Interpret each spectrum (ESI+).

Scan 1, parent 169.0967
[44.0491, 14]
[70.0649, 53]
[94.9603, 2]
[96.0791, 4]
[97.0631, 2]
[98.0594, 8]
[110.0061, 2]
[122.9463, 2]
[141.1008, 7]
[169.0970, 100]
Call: Tentatively Cyclo(-Ala-Pro), CC1N=C(O)C2CCCN2C1=O (C8H12N2O2, [M+H]+). A better scan would help confirm this. Elutes at 2.5 min.
Peak assignments: 169.0970: C8H13N2O2+ precursor | 98.0594: C5H8NO+ (loss of C3H5NO) | 70.0649: C4H8N+ (loss of C4H5NO2) | 44.0491: C2H6N+
Possible structures for C8H12N2O2 [M+H]+ (probability): Cyclo(-Ala-Pro), CC1N=C(O)C2CCCN2C1=O 0.61 | none of these 0.39

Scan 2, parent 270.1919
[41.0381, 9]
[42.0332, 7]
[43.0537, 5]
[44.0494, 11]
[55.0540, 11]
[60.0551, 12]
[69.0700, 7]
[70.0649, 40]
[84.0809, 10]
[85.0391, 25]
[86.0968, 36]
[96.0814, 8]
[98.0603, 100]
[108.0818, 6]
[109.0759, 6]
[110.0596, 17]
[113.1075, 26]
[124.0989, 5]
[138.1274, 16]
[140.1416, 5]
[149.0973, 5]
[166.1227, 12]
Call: Tentatively cyclo(L-Leu-Arg), CC(C)CC1NC(=O)C(CCCNC(=N)N)NC1=O or a related isomer (C12H23N5O2, [M+H]+). Class: Carboxylic acids and derivatives. A better scan would help confirm this. Elutes at 2.5 min.
Peak assignments: 166.1227: C10H16NO+ | 138.1274: C9H16N+ | 113.1075: C6H13N2+ | 110.0596: C6H8NO+ | 109.0759: C6H9N2+ | 98.0603: C5H8NO+ | 96.0814: C6H10N+ | 86.0968: C5H12N+ | 85.0391: C3H5N2O+ | 84.0809: C5H10N+ | 70.0649: C4H8N+ | 69.0700: C5H9+ | 55.0540: C4H7+ | 44.0494: C2H6N+ | 43.0537: C3H7+ | 42.0332: C2H4N+ | 41.0381: C3H5+
Possible structures for C12H23N5O2 [M+H]+ (probability): cyclo(L-Leu-Arg), CC(C)CC1NC(=O)C(CCCNC(=N)N)NC1=O 0.39 | CCC(C)C1NC(=O)C(CCCNC(=N)N)NC1=O (in silico) 0.06 | none of these 0.55

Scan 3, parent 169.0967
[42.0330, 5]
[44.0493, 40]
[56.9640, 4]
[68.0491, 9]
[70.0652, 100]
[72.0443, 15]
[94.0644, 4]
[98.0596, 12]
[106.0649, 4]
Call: Tentatively Cyclo(-Ala-Pro), CC1N=C(O)C2CCCN2C1=O (C8H12N2O2, [M+H]+). Elutes at 2.5 min.
Peak assignments: 106.0649: C7H8N+ (loss of CH5NO2) | 98.0596: C5H8NO+ (loss of C3H5NO) | 72.0443: C3H6NO+ (loss of C5H7NO) | 70.0652: C4H8N+ (loss of C4H5NO2) | 68.0491: C4H6N+ | 44.0493: C2H6N+ | 42.0330: C2H4N+
Possible structures for C8H12N2O2 [M+H]+ (probability): Cyclo(-Ala-Pro), CC1N=C(O)C2CCCN2C1=O 0.65 | none of these 0.35

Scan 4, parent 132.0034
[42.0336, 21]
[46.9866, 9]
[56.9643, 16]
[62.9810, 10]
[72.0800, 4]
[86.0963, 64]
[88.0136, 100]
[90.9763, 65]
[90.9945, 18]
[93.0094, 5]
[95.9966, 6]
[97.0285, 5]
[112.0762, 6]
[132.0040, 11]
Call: Reads as salt cluster ion (C3H4NO2Na2+). A better scan would help confirm this. Elutes at 2.4 min.

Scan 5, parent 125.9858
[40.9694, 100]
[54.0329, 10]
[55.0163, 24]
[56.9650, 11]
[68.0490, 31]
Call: Reads as inorganic or metal-containing ion. Elutes at 2.4 min.

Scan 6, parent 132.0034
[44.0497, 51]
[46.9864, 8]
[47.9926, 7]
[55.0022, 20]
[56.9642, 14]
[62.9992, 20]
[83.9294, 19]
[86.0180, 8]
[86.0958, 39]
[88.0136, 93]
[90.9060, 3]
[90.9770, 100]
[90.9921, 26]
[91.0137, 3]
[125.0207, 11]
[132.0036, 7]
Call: Reads as salt cluster ion (C3H4NO2Na2+). A better scan would help confirm this. Elutes at 2.5 min.

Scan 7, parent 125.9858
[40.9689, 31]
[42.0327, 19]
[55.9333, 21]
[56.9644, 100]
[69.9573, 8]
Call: Reads as inorganic or metal-containing ion. Elutes at 2.3 min.

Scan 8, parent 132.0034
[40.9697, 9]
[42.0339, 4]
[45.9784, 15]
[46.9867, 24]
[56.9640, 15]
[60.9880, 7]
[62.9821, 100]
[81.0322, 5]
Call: Reads as inorganic or metal-containing ion. Elutes at 2.5 min.

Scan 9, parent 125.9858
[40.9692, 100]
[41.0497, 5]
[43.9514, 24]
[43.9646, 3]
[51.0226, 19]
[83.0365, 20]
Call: Reads as inorganic or metal-containing ion. A better scan would help confirm this. Elutes at 2.5 min.

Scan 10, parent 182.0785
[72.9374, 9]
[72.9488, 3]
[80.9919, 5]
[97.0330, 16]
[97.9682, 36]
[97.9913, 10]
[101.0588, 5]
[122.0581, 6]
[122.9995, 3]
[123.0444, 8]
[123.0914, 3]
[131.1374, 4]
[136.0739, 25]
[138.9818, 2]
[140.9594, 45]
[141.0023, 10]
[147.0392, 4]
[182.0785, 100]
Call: Ion formula probably C7H13NNaO3+. A better scan would help confirm this. Elutes at 2.4 min.

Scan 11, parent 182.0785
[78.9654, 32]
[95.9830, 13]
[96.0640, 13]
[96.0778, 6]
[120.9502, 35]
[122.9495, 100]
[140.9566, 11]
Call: Ion formula probably C7H13NNaO3+. A better scan would help confirm this. Some main peaks are unassigned, so the spectrum may be mixed. Elutes at 2.4 min.

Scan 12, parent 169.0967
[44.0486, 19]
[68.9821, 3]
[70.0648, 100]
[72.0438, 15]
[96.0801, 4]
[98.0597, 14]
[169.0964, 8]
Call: Tentatively Cyclo(-Ala-Pro), CC1N=C(O)C2CCCN2C1=O (C8H12N2O2, [M+H]+). Elutes at 2.4 min.
Peak assignments: 169.0964: C8H13N2O2+ precursor | 98.0597: C5H8NO+ (loss of C3H5NO) | 72.0438: C3H6NO+ (loss of C5H7NO) | 70.0648: C4H8N+ (loss of C4H5NO2) | 44.0486: C2H6N+
Possible structures for C8H12N2O2 [M+H]+ (probability): Cyclo(-Ala-Pro), CC1N=C(O)C2CCCN2C1=O 0.67 | none of these 0.33

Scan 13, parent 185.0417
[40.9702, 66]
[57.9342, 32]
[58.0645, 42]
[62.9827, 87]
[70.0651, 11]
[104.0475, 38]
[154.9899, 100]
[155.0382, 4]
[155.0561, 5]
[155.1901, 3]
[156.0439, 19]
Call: No annotation. Elutes at 2.5 min.

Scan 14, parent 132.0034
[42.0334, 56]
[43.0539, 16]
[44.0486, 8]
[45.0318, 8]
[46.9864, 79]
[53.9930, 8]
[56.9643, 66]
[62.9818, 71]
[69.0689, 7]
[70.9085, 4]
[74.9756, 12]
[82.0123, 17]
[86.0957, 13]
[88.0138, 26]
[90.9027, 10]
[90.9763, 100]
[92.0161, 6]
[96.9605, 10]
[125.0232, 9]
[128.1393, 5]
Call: Reads as inorganic or metal-containing ion. Elutes at 2.4 min.

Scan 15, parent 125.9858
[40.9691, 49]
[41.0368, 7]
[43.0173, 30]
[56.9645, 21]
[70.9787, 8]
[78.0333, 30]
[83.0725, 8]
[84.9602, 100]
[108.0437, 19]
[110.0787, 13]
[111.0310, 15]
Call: Reads as inorganic or metal-containing ion. A better scan would help confirm this. Elutes at 2.4 min.

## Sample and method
Organism: Aspergillus section Flavi
Acquired on: Agilent Quadrupole Time-of-Flight LC/MS
Study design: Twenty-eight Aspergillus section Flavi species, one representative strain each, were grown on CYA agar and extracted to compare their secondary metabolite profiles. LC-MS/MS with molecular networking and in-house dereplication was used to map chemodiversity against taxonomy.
Medium: Czapek yeast agar (CYA)
Material: agar culture plugs
Time: 7 days
Extract: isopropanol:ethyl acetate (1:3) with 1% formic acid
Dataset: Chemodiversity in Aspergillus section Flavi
